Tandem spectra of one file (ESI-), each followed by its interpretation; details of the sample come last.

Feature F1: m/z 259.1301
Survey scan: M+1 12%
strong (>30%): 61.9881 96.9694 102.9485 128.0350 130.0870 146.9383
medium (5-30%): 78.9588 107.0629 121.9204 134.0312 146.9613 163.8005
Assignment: The ion is C11H19N2O5-. A better scan would help confirm this. Much of the strong signal is not assigned to this ion. Retention 6.1 min. Collision energy 35.

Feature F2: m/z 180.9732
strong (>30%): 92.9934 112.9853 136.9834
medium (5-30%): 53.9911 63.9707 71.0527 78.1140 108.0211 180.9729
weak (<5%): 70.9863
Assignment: [M-H+HCOONa]- of C2HF3O2; best candidate, uncertain: Trifluoroacetic acid, O=C(O)C(F)(F)F. This ion alone may not settle the call. Confidence 0.70. The spectrum may be mixed. Retention 6.0 min. Collision energy 35.
Annotated peaks: m/z 112.9853 C2F3O2- loss of CHNaO2; m/z 136.9834 C2HF3NaO2- loss of CO2; m/z 180.9729 C3HF3NaO4- (precursor)

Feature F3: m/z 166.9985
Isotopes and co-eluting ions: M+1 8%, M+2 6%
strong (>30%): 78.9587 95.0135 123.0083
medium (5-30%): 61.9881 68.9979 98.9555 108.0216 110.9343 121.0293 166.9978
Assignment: Best ion formula, uncertain: C7H3O5-. The call may need more than this one scan. Confidence 0.77. Retention 6.1 min. Collision energy 35.
Annotated peaks: m/z 68.9979 C3HO2- loss of C4H2O3; m/z 95.0135 C5H3O2- loss of C2O3; m/z 166.9978 C7H3O5- (precursor)

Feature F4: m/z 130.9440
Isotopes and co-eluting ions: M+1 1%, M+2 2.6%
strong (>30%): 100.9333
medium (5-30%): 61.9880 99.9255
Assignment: Reads as inorganic or metal-containing ion. Confidence 0.80. Retention 6.1 min. Collision energy 35.

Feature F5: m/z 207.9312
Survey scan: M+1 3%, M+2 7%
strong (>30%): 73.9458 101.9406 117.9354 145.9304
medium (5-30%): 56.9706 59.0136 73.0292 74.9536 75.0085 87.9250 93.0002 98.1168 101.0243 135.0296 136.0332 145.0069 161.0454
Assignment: Reads as inorganic or metal-containing ion. Confidence 0.80. Retention 6.1 min. Collision energy 35.

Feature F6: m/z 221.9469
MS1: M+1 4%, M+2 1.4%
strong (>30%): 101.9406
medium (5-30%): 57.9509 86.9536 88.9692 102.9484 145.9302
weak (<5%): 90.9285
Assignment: Reads as inorganic or metal-containing ion. Confidence 0.80. Retention 6.1 min. Collision energy 35.

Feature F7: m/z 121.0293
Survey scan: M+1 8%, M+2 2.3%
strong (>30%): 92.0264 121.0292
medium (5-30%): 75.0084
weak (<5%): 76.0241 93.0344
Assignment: [M-H]- of C7H6O2; a weak lead is 4-hydroxybenzaldehyde, O=Cc1ccc(O)cc1 or something close to it. Likely class: Organooxygen compounds. Confidence 0.64. Retention 6.1 min. Collision energy 35.
Annotated peaks: m/z 92.0264 C6H4O-•; m/z 93.0344 C6H5O- loss of CO; m/z 121.0292 C7H5O2- (precursor)
Structure candidates for C7H6O2 [M-H]-, most likely first: 4-hydroxybenzaldehyde, O=Cc1ccc(O)cc1: 50%; 3-Hydroxybenzaldehyde, O=Cc1cccc(O)c1: 18%; 3-(hydroxymethylidene)cyclopenta-1,4-diene-1-carbaldehyde, O=CC1=CC(=CO)C=C1: 4%; other: 28%

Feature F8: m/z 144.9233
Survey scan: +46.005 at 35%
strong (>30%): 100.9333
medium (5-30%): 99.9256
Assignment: Reads as inorganic or metal-containing ion. Confidence 0.80. Retention 6.1 min. Collision energy 35.

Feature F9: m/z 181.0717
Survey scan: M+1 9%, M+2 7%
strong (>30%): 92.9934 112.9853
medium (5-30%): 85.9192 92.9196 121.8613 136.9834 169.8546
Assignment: Best ion formula, uncertain: C6H13O6-. Much of the strong signal is not assigned to this ion. Retention 6.1 min. Collision energy 35.

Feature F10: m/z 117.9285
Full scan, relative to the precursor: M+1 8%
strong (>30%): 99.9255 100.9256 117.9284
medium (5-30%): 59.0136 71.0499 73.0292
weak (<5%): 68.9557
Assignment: Reads as inorganic or metal-containing ion. Confidence 0.80. Retention 6.1 min. Collision energy 35.

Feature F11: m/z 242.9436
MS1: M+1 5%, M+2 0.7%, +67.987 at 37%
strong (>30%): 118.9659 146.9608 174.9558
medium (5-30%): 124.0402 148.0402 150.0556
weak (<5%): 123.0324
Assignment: Reads as inorganic or metal-containing ion. A better scan would help confirm this. Confidence 0.78. Retention 6.1 min. Collision energy 35.

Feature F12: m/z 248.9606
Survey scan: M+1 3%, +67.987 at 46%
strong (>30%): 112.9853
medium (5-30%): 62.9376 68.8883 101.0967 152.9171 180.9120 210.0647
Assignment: Reads as inorganic or metal-containing ion. A better scan would help confirm this. Confidence 0.78. Retention 6.0 min. Collision energy 35.

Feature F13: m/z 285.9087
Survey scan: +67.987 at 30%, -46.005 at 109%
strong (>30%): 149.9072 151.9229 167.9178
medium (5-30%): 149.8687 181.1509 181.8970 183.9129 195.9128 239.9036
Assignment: Reads as inorganic or metal-containing ion. Confidence 0.80. Retention 6.1 min. Collision energy 35.

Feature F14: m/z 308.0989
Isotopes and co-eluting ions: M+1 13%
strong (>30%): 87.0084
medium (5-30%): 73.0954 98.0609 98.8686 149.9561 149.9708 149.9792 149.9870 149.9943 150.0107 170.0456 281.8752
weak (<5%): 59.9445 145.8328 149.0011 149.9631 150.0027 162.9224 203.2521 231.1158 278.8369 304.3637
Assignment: [M-H]- of C11H19NO9; best candidate, uncertain: N-acetylneuraminate, CC(=O)NC1C(O)CC(O)(C(=O)O)OC1C(O)C(O)CO. Likely class: Organooxygen compounds. Confidence 0.66. Retention 6.1 min. Collision energy 35.
Annotated peaks: m/z 87.0084 C3H3O3-; m/z 98.0609 C5H8NO-; m/z 170.0456 C7H8NO4-
Structure candidates for C11H19NO9 [M-H]-, most likely first: N-acetylneuraminate, CC(=O)NC1C(O)CC(O)(C(=O)O)OC1C(O)C(O)CO: 66%; Aceneuramic acid, CC(=O)NC(C(O)CC(=O)C(=O)O)C(O)C(O)C(O)CO: 6%; other: 28%

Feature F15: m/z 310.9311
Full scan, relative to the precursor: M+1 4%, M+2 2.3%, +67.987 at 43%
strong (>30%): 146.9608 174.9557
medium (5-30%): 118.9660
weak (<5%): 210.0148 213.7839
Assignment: Reads as inorganic or metal-containing ion. Confidence 0.80. Retention 6.0 min. Collision energy 35.

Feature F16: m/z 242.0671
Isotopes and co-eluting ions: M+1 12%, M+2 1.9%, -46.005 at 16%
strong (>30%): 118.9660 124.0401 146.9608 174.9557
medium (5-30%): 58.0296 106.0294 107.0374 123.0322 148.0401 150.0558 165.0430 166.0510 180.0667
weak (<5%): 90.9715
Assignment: The ion is C10H12NO6-. Much of the strong signal is not assigned to this ion. Retention 6.1 min. Collision energy 35.

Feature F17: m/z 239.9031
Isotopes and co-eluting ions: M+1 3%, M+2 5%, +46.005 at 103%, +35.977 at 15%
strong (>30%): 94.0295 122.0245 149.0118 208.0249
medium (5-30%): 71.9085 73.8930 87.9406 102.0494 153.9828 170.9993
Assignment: Reads as iron adduct ion (FeC3H4O7S-). A better scan would help confirm this. Confidence 0.70. Retention 6.0 min. Collision energy 35.

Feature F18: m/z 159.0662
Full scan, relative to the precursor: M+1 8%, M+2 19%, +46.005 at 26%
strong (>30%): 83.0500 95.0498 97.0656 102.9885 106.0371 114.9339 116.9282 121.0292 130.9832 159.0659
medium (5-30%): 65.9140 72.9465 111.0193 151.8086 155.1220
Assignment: The ion is C7H11O4-. A better scan would help confirm this. Much of the strong signal is not assigned to this ion. Retention 6.0 min. Collision energy 35.

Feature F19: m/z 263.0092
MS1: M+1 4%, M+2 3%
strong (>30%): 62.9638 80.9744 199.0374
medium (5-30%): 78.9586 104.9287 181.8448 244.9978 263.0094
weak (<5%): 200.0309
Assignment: Best ion formula, uncertain: C5H13O8P2-. Confidence 0.89. Retention 6.1 min. Collision energy 35.
Annotated peaks: m/z 78.9586 O3P-; m/z 80.9744 H2O3P-; m/z 244.9978 C5H11O7P2- loss of H2O; m/z 263.0094 C5H13O8P2- (precursor)

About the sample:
Source: Homo sapiens
Instrument: Thermo Fusion Tribrid Orbitrap
Preparation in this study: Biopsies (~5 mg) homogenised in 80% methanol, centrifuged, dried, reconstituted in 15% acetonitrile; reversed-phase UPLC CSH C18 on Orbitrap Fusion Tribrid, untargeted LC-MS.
Sample: treatment: before FMT-AID; material: colon biopsy; clinical group: ulcerative colitis; sample source: Biopsy; factor: Pre-FMT
Title: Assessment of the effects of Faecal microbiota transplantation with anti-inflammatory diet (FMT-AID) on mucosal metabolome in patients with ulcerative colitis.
